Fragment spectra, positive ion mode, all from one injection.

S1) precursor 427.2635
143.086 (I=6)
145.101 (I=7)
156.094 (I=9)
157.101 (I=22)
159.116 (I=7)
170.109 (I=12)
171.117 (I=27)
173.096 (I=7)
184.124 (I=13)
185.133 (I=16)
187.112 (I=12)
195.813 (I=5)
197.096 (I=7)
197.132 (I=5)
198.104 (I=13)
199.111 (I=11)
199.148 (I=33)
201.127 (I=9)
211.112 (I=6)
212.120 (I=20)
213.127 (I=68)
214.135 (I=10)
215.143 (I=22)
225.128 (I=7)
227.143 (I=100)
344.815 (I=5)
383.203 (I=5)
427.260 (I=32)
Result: Formula candidates: C30H35O2+ (score 0.66, explains 97%). If C30H35O2+: fragment formulas: 227.143 C16H19O+, 225.128 C16H17O+, 215.143 C15H19O+, 213.127 C15H17O+, 211.112 C15H15O+, 201.127 C14H17O+, 199.148 C15H19+, 199.111 C14H15O+, 197.132 C15H17+, 197.096 C14H13O+, 187.112 C13H15O+, 185.133 C14H17+, 173.096 C12H13O+, 171.117 C13H15+, 159.116 C12H15+, 157.101 C12H13+, 145.101 C11H13+, 143.086 C11H11+. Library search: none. It comes off at 531 s.

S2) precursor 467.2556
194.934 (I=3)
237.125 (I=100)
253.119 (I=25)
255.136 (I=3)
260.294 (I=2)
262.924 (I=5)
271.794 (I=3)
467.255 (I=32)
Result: Formula candidates: C25H40O6P+ (score 0.39, explains 70%). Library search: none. It comes off at 532 s.

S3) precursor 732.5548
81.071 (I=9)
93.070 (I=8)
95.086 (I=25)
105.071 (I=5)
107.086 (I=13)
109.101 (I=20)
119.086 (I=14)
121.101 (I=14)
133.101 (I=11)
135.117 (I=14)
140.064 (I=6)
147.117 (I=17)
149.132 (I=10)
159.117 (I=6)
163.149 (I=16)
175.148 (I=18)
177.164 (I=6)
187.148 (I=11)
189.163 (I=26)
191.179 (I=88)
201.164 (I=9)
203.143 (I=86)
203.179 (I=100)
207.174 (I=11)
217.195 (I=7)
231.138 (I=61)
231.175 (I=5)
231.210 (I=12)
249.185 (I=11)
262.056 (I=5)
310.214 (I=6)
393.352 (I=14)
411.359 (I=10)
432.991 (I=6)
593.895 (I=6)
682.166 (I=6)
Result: Small ions: 163.149 C12H19+, 159.117 C12H15+, 149.132 C11H17+, 147.117 C11H15+, 135.117 C10H15+, 133.101 C10H13+, 121.101 C9H13+, 119.086 C9H11+, 109.101 C8H13+, 107.086 C8H11+, 95.086 C7H11+, 93.070 C7H9+. Formula candidates: C47H74NO5+ (score 0.47, explains 97%); C40H79NO8P+ (score 0.20, explains 97%). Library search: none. It comes off at 642 s.

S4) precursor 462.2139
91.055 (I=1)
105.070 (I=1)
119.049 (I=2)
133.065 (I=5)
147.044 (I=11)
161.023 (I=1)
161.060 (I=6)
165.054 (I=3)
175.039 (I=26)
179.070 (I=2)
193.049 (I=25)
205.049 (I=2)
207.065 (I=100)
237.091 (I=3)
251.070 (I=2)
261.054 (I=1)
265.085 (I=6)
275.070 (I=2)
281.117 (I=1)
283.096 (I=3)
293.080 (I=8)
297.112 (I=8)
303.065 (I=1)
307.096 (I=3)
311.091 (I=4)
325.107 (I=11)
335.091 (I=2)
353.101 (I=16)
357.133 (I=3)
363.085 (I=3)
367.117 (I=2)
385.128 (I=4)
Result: No confident formula. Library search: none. It comes off at 301 s.

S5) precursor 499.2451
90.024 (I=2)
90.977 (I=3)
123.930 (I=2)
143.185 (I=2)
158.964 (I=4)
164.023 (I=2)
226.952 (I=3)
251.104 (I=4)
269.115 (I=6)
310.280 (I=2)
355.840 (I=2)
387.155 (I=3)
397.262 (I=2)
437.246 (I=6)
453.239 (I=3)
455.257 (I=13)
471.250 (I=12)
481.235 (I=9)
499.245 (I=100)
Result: Mass differences fit H2O to 481.235, CO to 471.250, CO2 to 455.257. No confident formula. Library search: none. It comes off at 343 s.

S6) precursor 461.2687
93.070 (I=7) <C7H9+>
95.086 (I=5) <C7H11+>
105.070 (I=6) <C8H9+>
107.086 (I=12) <C8H11+>
111.081 (I=25) <C7H11O+>
119.086 (I=28) <C9H11+>
120.089 (I=10)
121.101 (I=10) <C9H13+>
124.900 (I=4)
133.101 (I=6) <C10H13+>
137.060 (I=8) <C8H9O2+>
143.086 (I=7) <C11H11+>
145.101 (I=10) <C11H13+>
147.081 (I=6) <C10H11O+>
147.117 (I=26) <C11H15+>
156.093 (I=7)
157.102 (I=7) <C12H13+>
159.117 (I=18) <C12H15+>
161.096 (I=9) <C11H13O+>
161.132 (I=9) <C12H17+>
163.039 (I=8) <C9H7O3+>
163.075 (I=9) <C10H11O2+>
170.110 (I=7)
171.116 (I=26) <C13H15+>
173.096 (I=11) <C12H13O+>
185.133 (I=28) <C14H17+>
187.112 (I=9) <C13H15O+>
189.127 (I=70) <C13H17O+>
198.104 (I=10) <C14H14O+•>
203.143 (I=32) <C14H19O+>
213.127 (I=42) <C15H17O+>
216.114 (I=9)
231.138 (I=100) <C15H19O2+>
256.907 (I=5)
310.265 (I=8)
391.430 (I=5)
Result: Ion formula probably C30H37O4+. It comes off at 407 s.

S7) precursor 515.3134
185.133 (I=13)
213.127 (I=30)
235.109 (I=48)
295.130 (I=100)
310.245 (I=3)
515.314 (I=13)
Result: Formula candidates: C27H48O7P+ (score 0.30, explains 94%). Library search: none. It comes off at 518 s.

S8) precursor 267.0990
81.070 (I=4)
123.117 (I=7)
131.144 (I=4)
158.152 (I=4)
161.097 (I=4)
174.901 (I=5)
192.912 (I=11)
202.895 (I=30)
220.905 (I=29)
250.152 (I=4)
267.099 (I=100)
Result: Composition C15H16NaO3+; not identified further. This ion alone may not settle the call. It comes off at 294 s.

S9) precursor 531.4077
77.006 (I=4) <C2H5OS+>
83.086 (I=3)
85.102 (I=11) <C6H13+>
90.977 (I=5)
97.101 (I=10) <C7H13+>
98.958 (I=2)
105.001 (I=100) <C3H5O2S+>
111.117 (I=6) <C8H15+>
119.086 (I=3)
123.011 (I=3)
158.964 (I=4)
226.952 (I=2)
345.208 (I=5)
461.172 (I=2)
Result: [M+H]+ of C30H58O5S; probably CCCCCCCCCCCCOC(=O)CCSCCC(=O)OCCCCCCC(O)CCCCC or a near isomer. It comes off at 709 s.
Chance of each structure for C30H58O5S [M+H]+: 0.20 Didodecyl 3,3'-sulphinylbispropionate, CCCCCCCCCCCCOC(=O)CC[S+]([O-])CCC(=O)OCCCCCCCCCCCC | 0.07 CCCCCCCCCCCCOC(=O)CCSCC(O)C(=O)OCCCCCCCCCCCC | 0.06 CCCCCCCCCCCCOC(=O)CCSCCC(=O)OCCCCCCCCCCCCO (in silico) | 0.05 CCCCCCCCCCCCOC(=O)CCSCCC(=O)OCCCCCCC(O)CCCCC | 0.62 not listed

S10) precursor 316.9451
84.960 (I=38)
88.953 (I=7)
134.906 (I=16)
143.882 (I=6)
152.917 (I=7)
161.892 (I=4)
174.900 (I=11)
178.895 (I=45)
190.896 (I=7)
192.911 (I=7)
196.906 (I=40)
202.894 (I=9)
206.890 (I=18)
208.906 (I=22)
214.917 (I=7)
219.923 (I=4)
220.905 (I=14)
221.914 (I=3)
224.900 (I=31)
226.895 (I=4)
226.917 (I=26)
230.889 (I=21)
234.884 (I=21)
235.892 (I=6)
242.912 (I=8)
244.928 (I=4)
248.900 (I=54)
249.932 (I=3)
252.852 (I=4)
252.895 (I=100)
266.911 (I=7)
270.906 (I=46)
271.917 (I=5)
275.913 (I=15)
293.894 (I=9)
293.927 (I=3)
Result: Likely inorganic or metal-containing ion. It comes off at 846 s.

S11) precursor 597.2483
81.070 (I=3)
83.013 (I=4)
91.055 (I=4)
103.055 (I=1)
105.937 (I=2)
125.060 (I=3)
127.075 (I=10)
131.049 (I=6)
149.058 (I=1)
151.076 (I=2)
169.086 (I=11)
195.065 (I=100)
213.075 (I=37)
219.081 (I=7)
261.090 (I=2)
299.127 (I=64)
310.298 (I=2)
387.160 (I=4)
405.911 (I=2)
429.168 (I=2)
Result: Possibly a dimer of the ion at 299.127. Small ions: 169.086 C9H13O3+, 127.075 C7H11O2+. No confident formula. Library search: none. It comes off at 419 s.

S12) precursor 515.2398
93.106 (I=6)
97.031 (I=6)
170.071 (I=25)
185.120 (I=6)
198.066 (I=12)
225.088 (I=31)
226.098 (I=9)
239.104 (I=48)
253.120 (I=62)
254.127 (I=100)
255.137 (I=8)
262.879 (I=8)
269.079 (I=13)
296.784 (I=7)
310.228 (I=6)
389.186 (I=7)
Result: No confident formula. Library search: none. It comes off at 464 s.

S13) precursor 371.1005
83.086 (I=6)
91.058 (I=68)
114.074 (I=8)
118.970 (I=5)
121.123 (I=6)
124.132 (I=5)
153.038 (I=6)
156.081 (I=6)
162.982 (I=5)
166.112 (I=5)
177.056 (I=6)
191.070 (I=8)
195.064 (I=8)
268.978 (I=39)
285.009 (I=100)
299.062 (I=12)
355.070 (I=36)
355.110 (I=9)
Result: Small ions: 156.081 C11H10N+, 83.086 C6H11+. No confident formula. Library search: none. It comes off at 547 s.

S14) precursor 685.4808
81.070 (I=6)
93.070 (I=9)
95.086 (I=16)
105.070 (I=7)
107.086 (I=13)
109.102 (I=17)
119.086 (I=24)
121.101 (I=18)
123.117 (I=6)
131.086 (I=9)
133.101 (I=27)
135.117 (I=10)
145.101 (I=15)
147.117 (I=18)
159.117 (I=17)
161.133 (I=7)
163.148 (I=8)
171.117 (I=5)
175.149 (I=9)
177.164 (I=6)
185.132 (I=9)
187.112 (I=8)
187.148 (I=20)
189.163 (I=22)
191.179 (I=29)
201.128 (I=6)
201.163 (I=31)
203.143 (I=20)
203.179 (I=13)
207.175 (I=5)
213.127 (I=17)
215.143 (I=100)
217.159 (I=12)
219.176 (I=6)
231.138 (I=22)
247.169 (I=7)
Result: Small ions: 171.117 C13H15+, 163.148 C12H19+, 161.133 C12H17+, 159.117 C12H15+, 147.117 C11H15+, 145.101 C11H13+, 135.117 C10H15+, 133.101 C10H13+, 131.086 C10H11+, 123.117 C9H15+, 121.101 C9H13+, 119.086 C9H11+, 109.102 C8H13+, 107.086 C8H11+, 105.070 C8H9+, 95.086 C7H11+, 93.070 C7H9+, 81.070 C6H9+. Formula candidates: C38H70O8P+ (score 0.46, explains 96%); C45H65O5+ (score 0.24, explains 96%). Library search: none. It comes off at 577 s.

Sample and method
Source: Stachytarpheta cayennensis
Instrument: Q Exactive
Material: plant
Method: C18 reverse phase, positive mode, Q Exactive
Extract: methanol-water (4:1)
Latitude and longitude as deposited: 21.62 N, 158.01 W
Study: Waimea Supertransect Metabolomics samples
